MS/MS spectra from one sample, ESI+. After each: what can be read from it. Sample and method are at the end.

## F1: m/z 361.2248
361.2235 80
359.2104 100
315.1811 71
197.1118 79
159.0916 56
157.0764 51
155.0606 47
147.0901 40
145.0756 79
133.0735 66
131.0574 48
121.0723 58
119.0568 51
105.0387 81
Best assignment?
Mass differences fit C2H6O to 315.1811. By mass alone: 159.0916 C10H11N2+, 157.0764 C10H9N2+, 155.0606 C10H7N2+, 145.0756 C9H9N2+. Commonly read as 159.0916 (tryptophan immonium), though other structures fit. Formula: undetermined. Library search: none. Elutes at 3.8 min.

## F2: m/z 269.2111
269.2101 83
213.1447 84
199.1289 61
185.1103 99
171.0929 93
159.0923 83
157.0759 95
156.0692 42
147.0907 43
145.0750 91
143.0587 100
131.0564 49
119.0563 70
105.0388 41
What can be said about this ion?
Formula: undetermined. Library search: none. Elutes at 3.7 min.

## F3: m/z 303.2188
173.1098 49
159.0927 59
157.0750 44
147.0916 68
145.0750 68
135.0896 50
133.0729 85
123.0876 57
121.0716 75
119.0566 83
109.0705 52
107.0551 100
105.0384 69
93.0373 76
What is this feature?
Formula: undetermined. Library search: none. Elutes at 3.6 min.

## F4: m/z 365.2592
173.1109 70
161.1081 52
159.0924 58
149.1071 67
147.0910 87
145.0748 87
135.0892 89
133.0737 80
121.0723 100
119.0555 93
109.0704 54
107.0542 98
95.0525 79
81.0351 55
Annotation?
By mass alone: 149.1071 C9H13N2+. Formula: undetermined. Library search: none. Elutes at 3.9 min.

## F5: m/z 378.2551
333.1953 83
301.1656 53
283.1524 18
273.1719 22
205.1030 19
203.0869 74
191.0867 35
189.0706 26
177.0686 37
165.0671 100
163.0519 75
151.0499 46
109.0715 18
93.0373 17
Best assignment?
Formula: undetermined. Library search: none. Elutes at 3.3 min.

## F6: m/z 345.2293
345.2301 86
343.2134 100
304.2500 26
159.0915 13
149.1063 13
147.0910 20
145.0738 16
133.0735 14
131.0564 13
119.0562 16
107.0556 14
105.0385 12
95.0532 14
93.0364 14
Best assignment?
By mass alone: 159.0915 C10H11N2+. Formula: undetermined. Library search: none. Elutes at 3.8 min.

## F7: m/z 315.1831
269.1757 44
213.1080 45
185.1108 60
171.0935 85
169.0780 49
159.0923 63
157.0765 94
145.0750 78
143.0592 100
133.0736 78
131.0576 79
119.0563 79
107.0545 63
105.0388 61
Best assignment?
By mass alone: 157.0765 C10H9N2+. Formula: undetermined. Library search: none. Elutes at 3.9 min.

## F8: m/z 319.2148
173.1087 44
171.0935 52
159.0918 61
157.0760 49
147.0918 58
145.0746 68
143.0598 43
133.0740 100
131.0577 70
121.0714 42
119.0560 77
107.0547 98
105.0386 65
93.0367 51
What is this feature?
By mass alone: 159.0918 C10H11N2+, 157.0760 C10H9N2+, 143.0598 C9H7N2+. Commonly read as 159.0918 (tryptophan immonium), though other structures fit. Formula: undetermined. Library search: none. Elutes at 3.5 min.

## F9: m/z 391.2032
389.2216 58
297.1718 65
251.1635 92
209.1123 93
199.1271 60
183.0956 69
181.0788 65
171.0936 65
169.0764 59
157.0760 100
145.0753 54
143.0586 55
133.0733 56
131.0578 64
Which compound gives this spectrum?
By mass alone: 169.0764 C11H9N2+, 157.0760 C10H9N2+. Formula: undetermined. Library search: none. Elutes at 4.0 min.

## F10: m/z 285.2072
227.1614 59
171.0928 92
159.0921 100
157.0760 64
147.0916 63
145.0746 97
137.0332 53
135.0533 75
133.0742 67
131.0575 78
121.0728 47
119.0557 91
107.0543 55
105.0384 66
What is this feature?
By mass alone: 159.0921 C10H11N2+, 157.0760 C10H9N2+. Commonly read as 159.0921 (tryptophan immonium), though other structures fit. Formula: undetermined. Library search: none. Elutes at 3.7 min.

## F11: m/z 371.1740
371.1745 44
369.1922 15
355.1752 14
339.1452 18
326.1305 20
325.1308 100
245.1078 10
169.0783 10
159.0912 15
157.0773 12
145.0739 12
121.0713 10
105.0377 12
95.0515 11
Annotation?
Mass differences fit C2H6O to 325.1308. By mass alone: 159.0912 C10H11N2+. Formula: undetermined. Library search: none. Elutes at 3.8 min.

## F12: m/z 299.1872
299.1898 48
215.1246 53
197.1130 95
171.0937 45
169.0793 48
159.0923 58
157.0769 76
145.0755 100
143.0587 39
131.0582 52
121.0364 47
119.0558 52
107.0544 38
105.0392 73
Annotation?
By mass alone: 159.0923 C10H11N2+, 145.0755 C9H9N2+. Commonly read as 159.0923 (tryptophan immonium), though other structures fit. Formula: undetermined. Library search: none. Elutes at 3.9 min.

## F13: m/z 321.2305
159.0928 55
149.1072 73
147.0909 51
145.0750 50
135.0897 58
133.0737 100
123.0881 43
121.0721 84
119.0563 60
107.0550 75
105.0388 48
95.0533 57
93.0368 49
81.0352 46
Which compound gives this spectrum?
By mass alone: 149.1072 C9H13N2+. Formula: undetermined. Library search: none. Elutes at 3.7 min.

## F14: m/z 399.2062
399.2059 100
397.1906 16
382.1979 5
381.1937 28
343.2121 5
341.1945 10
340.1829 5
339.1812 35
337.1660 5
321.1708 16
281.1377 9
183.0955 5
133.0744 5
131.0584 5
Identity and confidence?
Mass differences fit H2O to 381.1937. Formula: undetermined. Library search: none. Elutes at 3.9 min.

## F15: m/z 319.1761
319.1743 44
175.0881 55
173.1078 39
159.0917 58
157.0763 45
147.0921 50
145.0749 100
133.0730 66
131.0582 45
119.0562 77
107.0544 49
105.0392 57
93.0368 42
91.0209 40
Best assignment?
By mass alone: 173.1078 C11H13N2+, 159.0917 C10H11N2+, 157.0763 C10H9N2+. Commonly read as 159.0917 (tryptophan immonium), though other structures fit. Formula: undetermined. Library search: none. Elutes at 3.8 min.

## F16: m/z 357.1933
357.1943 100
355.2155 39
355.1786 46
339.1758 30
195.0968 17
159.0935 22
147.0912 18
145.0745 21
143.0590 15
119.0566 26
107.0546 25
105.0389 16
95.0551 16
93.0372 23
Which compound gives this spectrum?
Formula: undetermined. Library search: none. Elutes at 3.1 min.

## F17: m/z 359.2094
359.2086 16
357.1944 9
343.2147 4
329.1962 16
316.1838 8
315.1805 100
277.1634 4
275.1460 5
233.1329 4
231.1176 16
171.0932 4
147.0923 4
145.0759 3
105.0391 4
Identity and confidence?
Tentative composition C22H28N2NaO+. Another ion of the same compound would help confirm this. Elutes at 3.6 min.

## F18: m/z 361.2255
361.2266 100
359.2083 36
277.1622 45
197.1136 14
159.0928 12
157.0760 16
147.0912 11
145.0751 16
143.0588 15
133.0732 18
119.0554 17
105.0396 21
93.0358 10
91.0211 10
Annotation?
By mass alone: 157.0760 C10H9N2+. Formula: undetermined. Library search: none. Elutes at 3.0 min.

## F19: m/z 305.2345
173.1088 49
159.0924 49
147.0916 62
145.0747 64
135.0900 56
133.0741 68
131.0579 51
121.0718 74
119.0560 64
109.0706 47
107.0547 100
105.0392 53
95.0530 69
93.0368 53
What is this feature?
Formula: undetermined. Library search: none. Elutes at 3.8 min.

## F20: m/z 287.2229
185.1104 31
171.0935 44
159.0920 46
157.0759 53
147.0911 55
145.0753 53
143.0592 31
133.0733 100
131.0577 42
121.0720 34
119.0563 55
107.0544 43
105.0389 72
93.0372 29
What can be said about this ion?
By mass alone: 159.0920 C10H11N2+, 157.0759 C10H9N2+. Commonly read as 159.0920 (tryptophan immonium), though other structures fit. Formula: undetermined. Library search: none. Elutes at 3.2 min.

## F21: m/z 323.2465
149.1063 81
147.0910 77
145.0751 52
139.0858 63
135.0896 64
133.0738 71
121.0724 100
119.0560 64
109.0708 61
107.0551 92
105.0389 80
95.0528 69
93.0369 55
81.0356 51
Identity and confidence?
Formula: undetermined. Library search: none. Elutes at 3.8 min.

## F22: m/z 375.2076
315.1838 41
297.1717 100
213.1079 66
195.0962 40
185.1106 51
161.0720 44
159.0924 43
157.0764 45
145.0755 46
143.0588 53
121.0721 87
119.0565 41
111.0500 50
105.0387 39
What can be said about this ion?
By mass alone: 157.0764 C10H9N2+, 145.0755 C9H9N2+. Formula: undetermined. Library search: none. Elutes at 4.1 min.

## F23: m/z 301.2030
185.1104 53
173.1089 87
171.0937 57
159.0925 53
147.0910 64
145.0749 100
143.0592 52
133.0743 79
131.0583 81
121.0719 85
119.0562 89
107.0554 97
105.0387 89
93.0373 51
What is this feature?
Formula: undetermined. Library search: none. Elutes at 3.5 min.

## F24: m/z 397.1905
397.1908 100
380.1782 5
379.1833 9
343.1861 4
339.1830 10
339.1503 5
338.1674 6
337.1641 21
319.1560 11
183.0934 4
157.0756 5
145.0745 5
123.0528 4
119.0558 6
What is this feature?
By mass alone: 157.0756 C10H9N2+. Formula: undetermined. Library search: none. Elutes at 3.6 min.

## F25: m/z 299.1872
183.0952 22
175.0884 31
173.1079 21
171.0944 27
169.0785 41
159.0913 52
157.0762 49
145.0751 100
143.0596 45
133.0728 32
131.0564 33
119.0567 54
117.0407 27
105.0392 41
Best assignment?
By mass alone: 173.1079 C11H13N2+, 159.0913 C10H11N2+, 157.0762 C10H9N2+. Commonly read as 159.0913 (tryptophan immonium), though other structures fit. Formula: undetermined. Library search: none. Elutes at 2.9 min.

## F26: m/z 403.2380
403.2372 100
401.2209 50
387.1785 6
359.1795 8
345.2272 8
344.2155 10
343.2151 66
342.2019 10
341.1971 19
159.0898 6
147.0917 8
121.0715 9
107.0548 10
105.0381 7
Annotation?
Mass differences fit C2H4O2 to 343.2151. Formula: undetermined. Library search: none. Elutes at 4.0 min.

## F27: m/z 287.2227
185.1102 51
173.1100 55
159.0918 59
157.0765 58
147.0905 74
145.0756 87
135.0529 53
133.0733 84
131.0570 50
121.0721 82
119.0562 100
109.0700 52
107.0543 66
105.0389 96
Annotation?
By mass alone: 159.0918 C10H11N2+, 157.0765 C10H9N2+, 145.0756 C9H9N2+. Commonly read as 159.0918 (tryptophan immonium), though other structures fit. Formula: undetermined. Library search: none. Elutes at 3.8 min.

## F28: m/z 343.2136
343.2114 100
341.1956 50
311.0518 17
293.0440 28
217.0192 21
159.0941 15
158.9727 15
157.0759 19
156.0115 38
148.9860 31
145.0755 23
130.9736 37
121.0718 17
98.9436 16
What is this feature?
By mass alone: 157.0759 C10H9N2+, 145.0755 C9H9N2+. Formula: undetermined. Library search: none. Elutes at 4.0 min.

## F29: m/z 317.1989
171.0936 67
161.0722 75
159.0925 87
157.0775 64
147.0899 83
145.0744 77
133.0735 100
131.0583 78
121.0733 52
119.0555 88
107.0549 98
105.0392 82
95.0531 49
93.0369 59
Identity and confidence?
Formula: undetermined. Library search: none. Elutes at 3.3 min.

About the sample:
Source: Sarcophyton glaucum
Mass spectrometer: maXis
Preparation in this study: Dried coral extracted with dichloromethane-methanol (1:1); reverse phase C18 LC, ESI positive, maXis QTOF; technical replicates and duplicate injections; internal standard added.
Method: C18 reverse phase, ESI positive, maXis
Material: soft coral crude extract
Latitude and longitude as deposited: 7.27 N, 134.53 E
Extract: dichloromethane-methanol (1:1)
Strain: S. glaucum clade F
Setting: Short Drop-Off
Dataset: Sarcophyton coral samples from Palau
Keywords: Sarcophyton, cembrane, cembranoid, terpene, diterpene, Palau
